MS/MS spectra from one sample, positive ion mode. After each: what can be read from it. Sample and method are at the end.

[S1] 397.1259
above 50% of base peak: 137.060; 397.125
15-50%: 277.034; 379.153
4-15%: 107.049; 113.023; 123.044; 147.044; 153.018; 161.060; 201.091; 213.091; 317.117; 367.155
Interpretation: Best ion formula, uncertain: C20H22NaO7+. (p = 0.66). Elutes at 240 s.
Candidates for C20H22O7 [M+Na]+, with the chance of each: Nortrachelogenin, COc1cc(CC2COC(=O)C2(O)Cc2ccc(O)c(OC)c2)ccc1O, p=0.10 | something else, p=0.90
Fragment ions: 107.049 C7H7O+ | 113.023 C5H5O3+ | 123.044 C7H7O2+ | 137.060 C8H9O2+ | 147.044 C9H7O2+ | 153.018 C7H5O4+ | 161.060 C10H9O2+ | 201.091 C13H13O2+ | 213.091 C14H13O2+ | 277.034 C13H9O7+ | 397.125 C20H22NaO7+ precursor

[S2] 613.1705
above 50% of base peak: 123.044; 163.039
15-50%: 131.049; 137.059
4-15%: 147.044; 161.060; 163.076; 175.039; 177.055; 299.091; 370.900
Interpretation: Formula candidates: C34H29O11+ (score 0.71, explains 95%); C22H33N2O18+ (score 0.18, explains 95%). Top candidate: [M+H]+ of C34H28O11. Assuming C34H29O11+: main product ions: 299.091 C17H15O5+, 177.055 C10H9O3+, 175.039 C10H7O3+, 163.076 C10H11O2+, 163.039 C9H7O3+, 161.060 C10H9O2+, 147.044 C9H7O2+, 137.059 C8H9O2+, 131.049 C9H7O+, 123.044 C7H7O2+. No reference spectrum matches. Elutes at 241 s.

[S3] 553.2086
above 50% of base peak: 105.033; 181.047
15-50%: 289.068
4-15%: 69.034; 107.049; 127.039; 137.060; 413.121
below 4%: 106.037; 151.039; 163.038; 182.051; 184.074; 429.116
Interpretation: By mass alone: 127.039 C6H7O3+, 107.049 C7H7O+, 69.034 C4H5O+. No formula scored well. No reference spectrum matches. Elutes at 239 s.

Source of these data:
Species: Mus musculus
Acquired on: Q Exactive
Sample: strain: C57BL/6N; material: feces; treatment: heat-killed Mycobacterium vaccae immunization (vs vehicle); latitude and longitude as deposited: 40.10 N, 107.25 W; time: day -1; method: C18 reverse phase, positive mode, Q Exactive; setting: chronic disruption of rhythms; social defeat: SD
Project: ONR Primary - Stool
